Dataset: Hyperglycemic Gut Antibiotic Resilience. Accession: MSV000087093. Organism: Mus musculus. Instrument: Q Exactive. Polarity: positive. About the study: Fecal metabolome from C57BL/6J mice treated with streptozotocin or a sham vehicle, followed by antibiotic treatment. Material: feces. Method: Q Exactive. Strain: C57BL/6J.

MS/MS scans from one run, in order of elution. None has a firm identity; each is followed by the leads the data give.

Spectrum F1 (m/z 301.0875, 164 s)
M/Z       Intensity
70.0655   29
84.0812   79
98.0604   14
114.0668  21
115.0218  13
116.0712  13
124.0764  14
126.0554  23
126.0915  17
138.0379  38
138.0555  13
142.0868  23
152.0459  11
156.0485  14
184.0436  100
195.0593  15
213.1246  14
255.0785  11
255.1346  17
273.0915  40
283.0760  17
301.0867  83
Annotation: Precursor loses H2O to 283.0760, CO to 273.0915. Fragments with one fitting formula: 142.0868 C7H12NO2+, 138.0555 C7H8NO2+, 124.0764 C7H10NO+, 116.0712 C5H10NO2+, 98.0604 C5H8NO+, 84.0812 C5H10N+, 70.0655 C4H8N+. Often a marker: 84.0812 (lysine or pipecolate immonium), 70.0655 (proline immonium); isomers are possible. Candidate ion formulas, none certain: C12H17N2O5S+ 0.49. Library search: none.

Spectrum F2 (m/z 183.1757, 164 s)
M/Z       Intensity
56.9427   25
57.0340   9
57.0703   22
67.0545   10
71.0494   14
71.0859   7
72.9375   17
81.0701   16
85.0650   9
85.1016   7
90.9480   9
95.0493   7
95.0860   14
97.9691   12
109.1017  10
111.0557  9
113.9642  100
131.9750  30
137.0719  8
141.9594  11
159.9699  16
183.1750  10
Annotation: C12H23O+; most likely C12H22O as [M+H]+. No structure assigned. Some main peaks are unassigned, so the spectrum may be mixed.

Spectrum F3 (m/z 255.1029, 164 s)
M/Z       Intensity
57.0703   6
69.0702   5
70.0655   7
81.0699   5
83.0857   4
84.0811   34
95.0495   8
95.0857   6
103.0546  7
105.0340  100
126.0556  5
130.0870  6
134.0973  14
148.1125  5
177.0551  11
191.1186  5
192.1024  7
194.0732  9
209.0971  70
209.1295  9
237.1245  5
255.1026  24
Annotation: Precursor loses CH2O2 to 209.0971, C6H6 to 177.0551. Fragments with one fitting formula: 134.0973 C9H12N+, 130.0870 C6H12NO2+, 103.0546 C8H7+, 95.0495 C6H7O+, 84.0811 C5H10N+, 70.0655 C4H8N+, 57.0703 C4H9+. Often a marker: 84.0811 (lysine or pipecolate immonium); isomers are possible. No confident formula. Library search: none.

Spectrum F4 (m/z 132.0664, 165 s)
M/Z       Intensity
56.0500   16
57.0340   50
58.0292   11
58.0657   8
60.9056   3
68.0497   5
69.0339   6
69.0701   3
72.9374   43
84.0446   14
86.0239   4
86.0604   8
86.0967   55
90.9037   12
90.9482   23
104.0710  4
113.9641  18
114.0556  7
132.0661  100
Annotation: C5H10NO3+; most likely C5H9NO3 as [M+H]+. No structure assigned.

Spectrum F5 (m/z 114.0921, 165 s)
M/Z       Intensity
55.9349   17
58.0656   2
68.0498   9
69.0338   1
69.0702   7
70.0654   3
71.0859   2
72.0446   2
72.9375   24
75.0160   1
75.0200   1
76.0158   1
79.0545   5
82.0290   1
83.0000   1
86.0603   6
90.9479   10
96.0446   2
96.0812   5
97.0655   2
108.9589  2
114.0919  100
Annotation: C6H12NO+; most likely C6H11NO as [M+H]+. No structure assigned.

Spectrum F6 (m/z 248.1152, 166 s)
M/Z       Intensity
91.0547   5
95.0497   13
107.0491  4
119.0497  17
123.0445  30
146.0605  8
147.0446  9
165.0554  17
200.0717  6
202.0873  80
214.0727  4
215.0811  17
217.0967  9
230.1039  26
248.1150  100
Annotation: Precursor loses H2O to 230.1039. Fragments with one fitting formula: 95.0497 C6H7O+, 91.0547 C7H7+. No confident formula. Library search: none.

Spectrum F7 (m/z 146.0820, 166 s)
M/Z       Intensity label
56.0499   6         C3H6N+ loss of C3H6O3
57.0339   15        C3H5O+ loss of C3H7NO2
58.0655   5         C3H8N+ loss of C3H4O3
72.0810   26        C4H10N+ loss of C2H2O3
77.9332   4
80.9333   4
82.0654   9         C5H8N+ loss of CH2O2 + H2O
86.0602   9         C4H8NO+ loss of C2H4O2
86.0967   11
91.8676   5
100.0760  17        C5H10NO+ loss of CH2O2
116.0711  11        C5H10NO2+ loss of CH2O
118.0655  32
118.9676  5
146.0817  100       precursor
Annotation: C6H12NO3+; most likely C6H11NO3 as [M+H]+. No structure assigned.

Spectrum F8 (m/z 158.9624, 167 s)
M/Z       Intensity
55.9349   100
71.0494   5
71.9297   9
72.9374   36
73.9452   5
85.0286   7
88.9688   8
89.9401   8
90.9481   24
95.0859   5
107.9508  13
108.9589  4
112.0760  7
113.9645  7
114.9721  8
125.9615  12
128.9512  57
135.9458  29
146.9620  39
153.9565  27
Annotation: Likely inorganic or metal-containing ion.

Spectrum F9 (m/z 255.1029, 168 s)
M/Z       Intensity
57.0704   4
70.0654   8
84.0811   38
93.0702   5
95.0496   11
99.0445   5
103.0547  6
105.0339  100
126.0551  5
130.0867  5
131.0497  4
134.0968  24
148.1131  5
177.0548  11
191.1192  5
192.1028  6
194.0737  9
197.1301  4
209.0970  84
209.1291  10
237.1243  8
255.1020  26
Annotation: Precursor loses CH2O2 to 209.0970, C6H6 to 177.0548. Fragments with one fitting formula: 148.1131 C10H14N+, 134.0968 C9H12N+, 103.0547 C8H7+, 95.0496 C6H7O+, 84.0811 C5H10N+, 70.0654 C4H8N+. Often a marker: 84.0811 (lysine or pipecolate immonium); isomers are possible. No confident formula. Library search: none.

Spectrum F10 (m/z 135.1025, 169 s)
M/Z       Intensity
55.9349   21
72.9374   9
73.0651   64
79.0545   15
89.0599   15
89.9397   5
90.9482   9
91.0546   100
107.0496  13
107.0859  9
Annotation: The ion is C6H15O3+. Possibly formed in the source. Some main peaks are unassigned, so the spectrum may be mixed.

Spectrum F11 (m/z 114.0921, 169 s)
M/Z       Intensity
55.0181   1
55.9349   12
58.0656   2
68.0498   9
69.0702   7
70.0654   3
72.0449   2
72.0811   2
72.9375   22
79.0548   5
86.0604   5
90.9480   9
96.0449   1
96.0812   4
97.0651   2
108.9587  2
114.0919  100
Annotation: C6H12NO+; most likely C6H11NO as [M+H]+. No structure assigned.

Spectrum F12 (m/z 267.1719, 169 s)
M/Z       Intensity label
55.0547   5         C4H7+
72.0811   74        C4H10N+ from *CCCCN
81.0704   6         C6H9+
84.0811   10        C5H10N+
93.9241   4
95.9013   4
96.0448   11        C5H6NO+
98.0605   8         C5H8NO+
120.0810  7         C8H10N+
137.0603  100       C8H9O2+ from *Cc1ccc(O)c(OC)c1
159.0504  4
179.0707  18        C10H11O3+ from *C(=O)CCc1ccc(O)c(OC)c1
182.1179  6         C10H16NO2+ loss of C4H7NO
250.1446  52        C14H20NO3+ loss of NH3
267.1709  69        precursor
Annotation: Likely COc1cc(CCC(=O)NCCCCN)ccc1O (C14H22N2O3, [M+H]+).
Structure candidates for C14H22N2O3 [M+H]+, most likely first: 0.75 COc1cc(CCC(=O)NCCCCN)ccc1O | 0.25 not listed

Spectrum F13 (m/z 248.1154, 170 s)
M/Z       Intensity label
95.0494   7         C6H7O+
119.0495  10        C8H7O+
123.0445  23        C7H7O2+
146.0608  4         C9H8NO+
147.0441  6         C9H7O2+
165.0553  9         C9H9O3+ loss of CH9NO3
185.0717  2
200.0723  5
202.0873  56
214.0735  4
215.0809  17
217.0961  8
218.1044  3
230.1044  29        C10H16NO5+ loss of H2O
248.1150  100       precursor
Annotation: Tentative composition C10H18NO6+. This spectrum alone may not be enough to confirm it.

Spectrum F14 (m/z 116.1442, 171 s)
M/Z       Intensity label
70.0655   12
74.0967   49        C4H12N+ loss of C3H6
116.1439  100       precursor
Annotation: C7H18N+; most likely C7H17N as [M+H]+. No structure assigned.

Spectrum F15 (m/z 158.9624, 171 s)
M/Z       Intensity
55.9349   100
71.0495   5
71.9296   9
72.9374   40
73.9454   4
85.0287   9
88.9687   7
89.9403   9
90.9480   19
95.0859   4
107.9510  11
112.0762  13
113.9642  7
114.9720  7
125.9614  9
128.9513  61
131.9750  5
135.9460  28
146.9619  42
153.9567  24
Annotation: Likely inorganic or metal-containing ion.
